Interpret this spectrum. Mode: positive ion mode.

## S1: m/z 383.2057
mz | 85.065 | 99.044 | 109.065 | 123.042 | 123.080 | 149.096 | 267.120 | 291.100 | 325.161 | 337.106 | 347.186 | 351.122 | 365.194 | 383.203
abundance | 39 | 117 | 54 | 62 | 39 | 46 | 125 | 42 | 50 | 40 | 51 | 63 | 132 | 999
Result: Ion formula probably C18H32NaO7+. A better scan would help confirm this. (p = 0.69). RT 2.6 min.
Peak formulas, by exact mass: m/z 85.065 C5H9O+; m/z 99.044 C5H7O2+; m/z 109.065 C7H9O+; m/z 123.042 C5H8NaO2+; m/z 149.096 C10H13O+; m/z 267.120 C12H20NaO5+ (loss of C6H12O2); m/z 325.161 C15H26NaO6+ (loss of C3H6O); m/z 365.194 C18H30NaO6+ (loss of H2O); m/z 383.203 precursor

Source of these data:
Sample origin: Homo sapiens
Instrument: Q Exactive
Material: oral cavity
Clinical group: healthy
Extract: ethanol-water (9:1)
Method: C18 positive ESI, Q Exactive
Study: Amerindians UrbanizationGradient
Tags: feces, urine, skin, urban
Accession: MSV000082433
